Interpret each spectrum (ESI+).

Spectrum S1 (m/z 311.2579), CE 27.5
55.0186 ... 2.80
55.0551 ... 65.58 "C4H7+"
57.0344 ... 25.61 "C3H5O+"
57.0708 ... 25.49 "C4H9+"
67.0550 ... 10.30 "C5H7+"
69.0707 ... 70.70 "C5H9+"
71.0864 ... 18.40 "C5H11+"
73.0291 ... 2.00
79.0549 ... 7.30 "C6H7+"
81.0707 ... 12.00 "C6H9+"
83.0862 ... 58.50 "C6H11+"
85.1020 ... 7.60 "C6H13+"
93.0703 ... 7.00 "C7H9+"
95.0860 ... 10.10 "C7H11+"
97.0654 ... 5.10 "C6H9O+"
97.1017 ... 42.70 "C7H13+"
107.0863 ... 5.20 "C8H11+"
109.1015 ... 3.90 "C8H13+"
111.0808 ... 2.10
111.1172 ... 11.10 "C8H15+"
121.1014 ... 8.40 "C9H13+"
123.1174 ... 2.00
125.1328 ... 2.30
135.1172 ... 6.60 "C10H15+"
149.1328 ... 2.80
163.1483 ... 1.70
209.1179 ... 1.60
237.2228 ... 1.60
311.2581 ... 100.00 "C19H35O3+ precursor"
Call: A weak lead: MG 16:1, C19H36O4, [M+H-H2O]+. Confidence 0.52.

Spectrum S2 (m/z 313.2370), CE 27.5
55.0551 ... 48.80 "C4H7+"
56.9655 ... 12.90
57.0708 ... 29.59 "C4H9+"
67.0551 ... 71.19 "C5H7+"
69.0705 ... 26.71 "C5H9+"
71.0863 ... 35.01 "C5H11+"
79.0549 ... 53.81 "C6H7+"
81.0342 ... 20.40 "C5H5O+"
81.0705 ... 55.71 "C6H9+"
83.0497 ... 16.60 "C5H7O+"
83.0860 ... 16.39 "C6H11+"
85.0654 ... 14.40 "C5H9O+"
91.0549 ... 70.70 "C7H7+"
93.0704 ... 68.60 "C7H9+"
95.0497 ... 26.90 "C6H7O+"
95.0861 ... 63.72 "C7H11+"
97.0652 ... 14.60 "C6H9O+"
99.0810 ... 29.00 "C6H11O+"
105.0703 ... 62.60 "C8H9+"
107.0495 ... 14.50 "C7H7O+"
107.0858 ... 32.59 "C8H11+"
109.1014 ... 27.49 "C8H13+"
117.0700 ... 15.00 "C9H9+"
119.0859 ... 36.69 "C9H11+"
121.1015 ... 27.10 "C9H13+"
131.0854 ... 17.70 "C10H11+"
133.1015 ... 35.60 "C10H13+"
135.1170 ... 20.40 "C10H15+"
137.0961 ... 22.50 "C9H13O+"
141.1275 ... 22.20 "C9H17O+"
145.1009 ... 24.80 "C11H13+"
147.1164 ... 21.30 "C11H15+"
163.1117 ... 16.39 "C11H15O+"
275.2007 ... 100.00
277.2169 ... 30.10 "C18H29O2+ loss of 2 H2O"
295.2249 ... 51.90
Call: Likely formula C18H32O4 ([M+H]+, ion C18H33O4+). Confidence 0.85.

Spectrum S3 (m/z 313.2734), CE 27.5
55.0551 ... 7.70 "C4H7+"
57.0344 ... 21.80 "C3H5O+"
57.0708 ... 68.90 "C4H9+"
67.0551 ... 13.70 "C5H7+"
69.0706 ... 11.50 "C5H9+"
71.0863 ... 43.51 "C5H11+"
79.0550 ... 1.50
81.0706 ... 18.90 "C6H9+"
83.0862 ... 13.60 "C6H11+"
85.1018 ... 23.10 "C6H13+"
89.0604 ... 3.90
95.0860 ... 24.30 "C7H11+"
97.1017 ... 6.00 "C7H13+"
99.1171 ... 2.20
103.0758 ... 2.90 "C5H11O2+"
109.1016 ... 11.60 "C8H13+"
111.1169 ... 1.90
123.1173 ... 4.50 "C9H15+"
137.1327 ... 2.10
239.2374 ... 4.10 "C16H31O+ loss of C3H6O2"
257.2472 ... 7.40 "C16H33O2+ loss of C3H4O"
313.2736 ... 100.00 "C19H37O3+ precursor"
Call: Probably MG 16:0, C19H38O4, as [M+H-H2O]+. Confidence 0.84.

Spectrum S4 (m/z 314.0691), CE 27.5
55.0187 ... 3.40
73.0291 ... 2.10
74.0066 ... 3.30
86.0971 ... 3.10
95.0496 ... 4.40 "C6H7O+"
96.0449 ... 7.00 "C5H6NO+"
97.0289 ... 2.60
106.0654 ... 6.30 "C7H8N+"
107.0495 ... 2.10
120.9956 ... 4.70 "C3H5O3S+"
123.0439 ... 3.10
124.0395 ... 100.00 "C6H6NO2+"
125.0234 ... 4.80 "C6H5O3+"
140.0343 ... 6.80 "C6H6NO3+"
148.0761 ... 2.40
150.0550 ... 2.50
151.0390 ... 5.30 "C8H7O3+"
152.0705 ... 2.00
152.1069 ... 2.70
176.0341 ... 4.50 "C9H6NO3+"
176.0703 ... 3.40
180.0116 ... 2.10
180.0292 ... 3.50
194.0447 ... 7.40 "C9H8NO4+"
194.0811 ... 3.20
198.0219 ... 4.70 "C8H8NO3S+"
226.0167 ... 38.99 "C9H8NO4S+ loss of C4H8O2"
244.0278 ... 2.80
264.0866 ... 4.70 "C13H14NO5+ loss of H2OS"
268.0637 ... 12.10 "C12H14NO4S+ loss of CH2O2"
296.0587 ... 67.29 "C13H14NO5S+ loss of H2O"
314.0704 ... 2.90 "C13H16NO6S+ precursor"
Call: Likely formula C13H15NO6S ([M+H]+, ion C13H16NO6S+). Confidence 0.85.

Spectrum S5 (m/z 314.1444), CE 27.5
55.0550 ... 2.80
56.0502 ... 3.00
56.9656 ... 2.40
57.0343 ... 4.60 "C3H5O+"
58.0296 ... 6.30 "C2H4NO+"
58.0658 ... 4.00 "C3H8N+"
59.0499 ... 3.20
61.0293 ... 8.30 "C2H5O2+"
69.0343 ... 13.10 "C4H5O+"
70.0660 ... 6.40 "C4H8N+"
71.0499 ... 10.70 "C4H7O+"
73.0290 ... 4.30 "C3H5O2+"
74.0609 ... 7.60 "C3H8NO+"
76.0400 ... 11.10 "C2H6NO2+"
81.0343 ... 4.90 "C5H5O+"
83.0498 ... 9.80 "C5H7O+"
85.0291 ... 31.20 "C4H5O2+"
86.0607 ... 8.60 "C4H8NO+"
86.0971 ... 11.80 "C5H12N+"
89.0604 ... 5.50 "C4H9O2+"
97.0288 ... 12.50 "C5H5O2+"
98.0605 ... 3.10
98.9756 ... 4.70
99.0444 ... 2.90
101.0602 ... 12.30 "C5H9O2+"
109.0288 ... 2.90
115.0391 ... 2.80
116.0709 ... 7.10 "C5H10NO2+"
116.9861 ... 3.20
127.0394 ... 5.00 "C6H7O3+"
134.0812 ... 5.60 "C5H12NO3+"
134.9965 ... 2.60
145.0492 ... 4.20 "C6H9O4+"
152.0725 ... 14.40
152.0918 ... 100.00 "C5H14NO4+"
180.1384 ... 2.80
Call: Likely formula C11H23NO9 ([M+H]+, ion C11H24NO9+). Confidence 0.87.

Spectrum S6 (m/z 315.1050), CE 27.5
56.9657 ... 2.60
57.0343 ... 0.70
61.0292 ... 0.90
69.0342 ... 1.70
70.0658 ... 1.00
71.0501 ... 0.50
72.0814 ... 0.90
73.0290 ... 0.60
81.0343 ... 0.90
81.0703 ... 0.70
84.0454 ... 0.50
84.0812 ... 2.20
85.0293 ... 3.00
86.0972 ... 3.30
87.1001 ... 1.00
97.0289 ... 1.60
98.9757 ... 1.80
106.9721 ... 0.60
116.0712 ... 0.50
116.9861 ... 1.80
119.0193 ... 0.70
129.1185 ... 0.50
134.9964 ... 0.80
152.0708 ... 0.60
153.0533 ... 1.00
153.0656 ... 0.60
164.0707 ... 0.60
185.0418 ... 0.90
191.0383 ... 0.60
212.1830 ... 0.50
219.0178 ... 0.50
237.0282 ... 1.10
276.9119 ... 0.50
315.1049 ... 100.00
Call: Neutral losses: C6H10O5 to 153.0533. By mass alone: 152.0708 C8H10NO2+, 116.0712 C5H10NO2+, 97.0289 C5H5O2+, 84.0812 C5H10N+, 81.0703 C6H9+, 73.0290 C3H5O2+, 72.0814 C4H10N+. Often a marker: 84.0812 (lysine or pipecolate immonium); isomers are possible. No confident formula. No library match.

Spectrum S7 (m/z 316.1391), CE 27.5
55.0551 ... 2.30
56.9656 ... 2.80
61.0291 ... 2.30
69.0343 ... 5.50 "C4H5O+"
70.0659 ... 4.70 "C4H8N+"
81.0343 ... 4.00 "C5H5O+"
81.0705 ... 2.40
82.0658 ... 25.71 "C5H8N+"
84.0814 ... 10.20 "C5H10N+"
85.0291 ... 15.60 "C4H5O2+"
86.0971 ... 21.40 "C5H12N+"
91.0549 ... 3.20
93.0704 ... 5.20 "C7H9+"
97.0289 ... 6.00 "C5H5O2+"
108.0813 ... 12.10 "C7H10N+"
109.0652 ... 2.40
126.0915 ... 43.60 "C7H12NO+"
127.0390 ... 2.90
136.0756 ... 24.30 "C8H10NO+"
138.0917 ... 4.20 "C8H12NO+"
154.0863 ... 100.00 "C8H12NO2+"
200.1647 ... 3.50
231.2059 ... 2.40
316.1389 ... 3.70 "C14H22NO7+ precursor"
Call: Likely formula C14H21NO7 ([M+H]+, ion C14H22NO7+). Confidence 0.72.

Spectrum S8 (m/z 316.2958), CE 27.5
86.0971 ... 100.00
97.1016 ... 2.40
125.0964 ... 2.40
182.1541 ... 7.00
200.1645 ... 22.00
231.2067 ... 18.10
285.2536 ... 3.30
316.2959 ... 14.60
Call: Ranked ion formulas (unconfirmed): C17H38N3O2+, score 0.80. Top candidate: [M+H]+ of C17H37N3O2. If C17H38N3O2+: fragments: 231.2067 C12H27N2O2+, 200.1645 C11H22NO2+, 86.0971 C5H12N+. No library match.

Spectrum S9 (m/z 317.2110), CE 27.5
55.0552 ... 1.80 "C4H7+"
67.0549 ... 1.00 "C5H7+"
69.0706 ... 1.70 "C5H9+"
79.0548 ... 1.00 "C6H7+"
81.0705 ... 2.20 "C6H9+"
93.0703 ... 1.10 "C7H9+"
95.0862 ... 1.70 "C7H11+"
105.0703 ... 1.20 "C8H9+"
107.0861 ... 1.20 "C8H11+"
109.1014 ... 1.20 "C8H13+"
119.0856 ... 1.00 "C9H11+"
121.1014 ... 2.20 "C9H13+"
133.1012 ... 1.10 "C10H13+"
145.0649 ... 3.20 "C10H9O+"
147.0810 ... 1.50 "C10H11O+"
155.0855 ... 2.80 "C12H11+"
159.0806 ... 2.90 "C11H11O+"
161.0597 ... 1.40 "C10H9O2+"
163.0753 ... 7.40 "C10H11O2+"
173.0961 ... 3.20 "C12H13O+"
175.0755 ... 1.30 "C11H11O2+"
183.0805 ... 15.20
187.0755 ... 1.70 "C12H11O2+"
187.1120 ... 3.20 "C13H15O+"
189.1279 ... 1.30 "C13H17O+"
197.0966 ... 2.00
201.0913 ... 2.30 "C13H13O2+"
203.1071 ... 3.20 "C13H15O2+"
205.1222 ... 2.20 "C13H17O2+"
213.1276 ... 1.90 "C15H17O+"
215.1071 ... 1.30 "C14H15O2+"
215.1436 ... 1.60 "C15H19O+"
239.1427 ... 1.90 "C17H19O+ loss of C3H10O2"
243.1385 ... 1.30 "C16H19O2+ loss of C4H10O"
275.1642 ... 9.30 "C17H23O3+ loss of C3H6"
317.2111 ... 100.00 "C20H29O3+ precursor"
Call: Likely formula C20H28O3 ([M+H]+, ion C20H29O3+). Confidence 0.94.
Chance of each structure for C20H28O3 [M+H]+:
  CC(C)c1cc2c(c(O)c1O)CCC1C(C)(C)CC(=O)CC21C, p=0.05
  CC(C)c1cc2c(cc1O)C1(C)CC(O)CC(C)(C)C1CC2=O, p=0.05
  not listed, p=0.90

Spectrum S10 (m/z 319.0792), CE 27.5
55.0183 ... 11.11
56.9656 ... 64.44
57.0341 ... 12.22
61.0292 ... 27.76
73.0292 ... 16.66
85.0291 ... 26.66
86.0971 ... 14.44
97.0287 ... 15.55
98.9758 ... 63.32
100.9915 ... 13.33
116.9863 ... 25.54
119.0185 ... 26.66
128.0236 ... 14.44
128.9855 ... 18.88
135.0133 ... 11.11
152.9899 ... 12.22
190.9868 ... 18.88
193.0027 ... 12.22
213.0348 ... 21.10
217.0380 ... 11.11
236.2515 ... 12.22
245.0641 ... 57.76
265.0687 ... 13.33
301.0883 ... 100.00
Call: By mass alone: 97.0287 C5H5O2+, 86.0971 C5H12N+, 55.0183 C3H3O+. No confident formula. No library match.

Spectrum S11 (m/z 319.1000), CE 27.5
56.9656 ... 10.10
69.0343 ... 4.20 "C4H5O+"
70.0657 ... 2.20
84.0815 ... 4.20
85.0290 ... 8.20 "C4H5O2+"
97.0289 ... 4.10 "C5H5O2+"
98.9758 ... 7.30
116.9860 ... 5.70
119.0187 ... 2.90
127.0386 ... 2.30
128.9859 ... 2.70
131.0191 ... 2.00
134.9960 ... 3.60
138.0551 ... 4.40
139.0586 ... 5.60
146.9962 ... 2.80
156.0651 ... 2.60
157.0472 ... 100.00 "C5H10NaO4+"
157.0681 ... 3.90
173.0292 ... 2.30
175.0271 ... 2.00
177.0067 ... 5.10
185.0420 ... 14.90 "C6H10NaO5+"
193.0018 ... 2.50
217.0182 ... 2.10
219.0168 ... 3.00
221.0501 ... 11.20
237.0282 ... 5.60
247.0664 ... 7.90
257.0493 ... 2.20
275.0618 ... 4.50
293.0732 ... 4.80
319.0986 ... 20.61 "C11H20NaO9+ precursor"
Call: Likely formula C11H20O9 ([M+Na]+, ion C11H20NaO9+). Confidence 0.71.

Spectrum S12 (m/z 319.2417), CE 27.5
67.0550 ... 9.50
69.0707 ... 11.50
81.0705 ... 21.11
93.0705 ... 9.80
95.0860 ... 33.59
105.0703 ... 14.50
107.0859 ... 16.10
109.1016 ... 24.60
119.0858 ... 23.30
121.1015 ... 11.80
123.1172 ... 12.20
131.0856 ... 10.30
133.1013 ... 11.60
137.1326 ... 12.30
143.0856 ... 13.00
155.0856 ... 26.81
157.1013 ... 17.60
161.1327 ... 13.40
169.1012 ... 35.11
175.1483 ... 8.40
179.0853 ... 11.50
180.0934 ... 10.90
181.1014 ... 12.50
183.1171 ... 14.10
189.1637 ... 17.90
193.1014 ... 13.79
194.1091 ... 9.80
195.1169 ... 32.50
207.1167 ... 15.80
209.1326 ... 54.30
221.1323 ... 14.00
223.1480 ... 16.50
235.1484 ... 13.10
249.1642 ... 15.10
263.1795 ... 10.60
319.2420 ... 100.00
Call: Neutral losses: C4H8 to 263.1795. Ranked ion formulas (unconfirmed): C24H31+, score 0.57. If C24H31+: fragments: 263.1795 C20H23+, 249.1642 C19H21+, 235.1484 C18H19+, 223.1480 C17H19+, 221.1323 C17H17+, 209.1326 C16H17+, 207.1167 C16H15+, 195.1169 C15H15+, 193.1014 C15H13+, 189.1637 C14H21+, 183.1171 C14H15+, 181.1014 C14H13+, 179.0853 C14H11+, 175.1483 C13H19+, 169.1012 C13H13+, 161.1327 C12H17+, 157.1013 C12H13+, 155.0856 C12H11+, 143.0856 C11H11+, 137.1326 C10H17+, 133.1013 C10H13+, 131.0856 C10H11+, 123.1172 C9H15+, 121.1015 C9H13+, 119.0858 C9H11+, 109.1016 C8H13+, 107.0859 C8H11+, 105.0703 C8H9+, 95.0860 C7H11+, 93.0705 C7H9+, 81.0705 C6H9+, 69.0707 C5H9+, 67.0550 C5H7+. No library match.

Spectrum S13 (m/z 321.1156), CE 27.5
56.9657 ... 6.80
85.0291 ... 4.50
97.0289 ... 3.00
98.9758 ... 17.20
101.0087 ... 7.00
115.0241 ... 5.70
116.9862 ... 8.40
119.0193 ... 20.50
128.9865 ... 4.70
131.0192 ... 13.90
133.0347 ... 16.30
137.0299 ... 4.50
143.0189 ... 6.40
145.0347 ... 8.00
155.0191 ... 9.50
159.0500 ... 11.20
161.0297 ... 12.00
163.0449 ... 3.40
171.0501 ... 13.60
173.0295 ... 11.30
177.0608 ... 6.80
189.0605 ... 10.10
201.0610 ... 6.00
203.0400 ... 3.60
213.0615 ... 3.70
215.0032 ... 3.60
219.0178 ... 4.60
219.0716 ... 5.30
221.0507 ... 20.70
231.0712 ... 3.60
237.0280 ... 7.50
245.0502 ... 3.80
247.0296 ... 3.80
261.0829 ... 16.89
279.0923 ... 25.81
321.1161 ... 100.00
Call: By mass alone: 97.0289 C5H5O2+, 85.0291 C4H5O2+. No confident formula. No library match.

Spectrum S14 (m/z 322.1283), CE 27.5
56.9655 ... 3.10
57.0342 ... 4.20 "C3H5O+"
61.0293 ... 4.80 "C2H5O2+"
69.0343 ... 12.81 "C4H5O+"
70.0659 ... 9.20 "C4H8N+"
72.0813 ... 3.00
73.0291 ... 3.60
81.0341 ... 5.30 "C5H5O+"
84.0448 ... 2.10
84.0813 ... 2.20
85.0291 ... 19.80 "C4H5O2+"
87.0446 ... 3.50
97.0290 ... 9.40 "C5H5O2+"
98.9757 ... 2.20
99.0446 ... 2.10
109.0286 ... 2.80
115.0544 ... 3.30
120.0808 ... 3.60
127.0393 ... 2.90
130.0650 ... 4.20 "C9H8N+"
132.0809 ... 8.80 "C9H10N+"
142.0653 ... 30.30 "C10H8N+"
142.0859 ... 2.30
143.0728 ... 8.40
144.0809 ... 16.39 "C10H10N+"
147.0552 ... 2.10
158.0600 ... 5.30 "C10H8NO+"
160.0758 ... 95.02 "C10H10NO+"
161.0788 ... 2.00
175.1178 ... 2.30
234.0759 ... 2.90
322.1278 ... 100.00 "C16H20NO6+ precursor"
Call: Likely formula C16H19NO6 ([M+H]+, ion C16H20NO6+). Confidence 0.85.

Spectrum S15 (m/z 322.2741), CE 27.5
55.0551 ... 5.50 "C4H7+"
62.0609 ... 100.00 "C2H8NO+"
67.0551 ... 17.80 "C5H7+"
69.0707 ... 4.70 "C5H9+"
79.0549 ... 10.90 "C6H7+"
81.0706 ... 17.40 "C6H9+"
83.0863 ... 2.80
91.0547 ... 5.10 "C7H7+"
93.0704 ... 12.40 "C7H9+"
95.0861 ... 13.10 "C7H11+"
105.0703 ... 2.90
107.0859 ... 6.90 "C8H11+"
109.1016 ... 4.80 "C8H13+"
119.0859 ... 2.80
121.1016 ... 5.00 "C9H13+"
123.1169 ... 3.30
131.0860 ... 2.60
135.1171 ... 4.00 "C10H15+"
149.1322 ... 2.00
243.2110 ... 2.50
261.2216 ... 3.80
291.1951 ... 3.80
304.2640 ... 2.30
322.2743 ... 14.40 "C20H36NO2+ precursor"
Call: A weak lead: NAE 18:3, C20H35NO2, [M+H]+. Confidence 0.98.

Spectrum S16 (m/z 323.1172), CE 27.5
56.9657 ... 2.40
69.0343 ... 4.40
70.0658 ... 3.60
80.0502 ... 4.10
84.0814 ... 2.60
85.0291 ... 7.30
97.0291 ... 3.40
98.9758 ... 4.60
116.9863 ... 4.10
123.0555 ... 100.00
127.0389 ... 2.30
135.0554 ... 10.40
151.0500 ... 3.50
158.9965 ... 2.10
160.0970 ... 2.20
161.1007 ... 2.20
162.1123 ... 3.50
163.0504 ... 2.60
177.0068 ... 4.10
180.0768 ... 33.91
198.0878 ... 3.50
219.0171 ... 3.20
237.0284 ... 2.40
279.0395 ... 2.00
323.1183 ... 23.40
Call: By mass alone: 123.0555 C6H7N2O+, 85.0291 C4H5O2+. Ranked ion formulas (unconfirmed): C14H19N4O3S+, score 0.43. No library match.

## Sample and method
Study organism: Hydrangea macrophylla
MS platform: Q Exactive
Data set: Reference metabolome of Hydrangea macrophylla, several tissues, redundant spectra removed
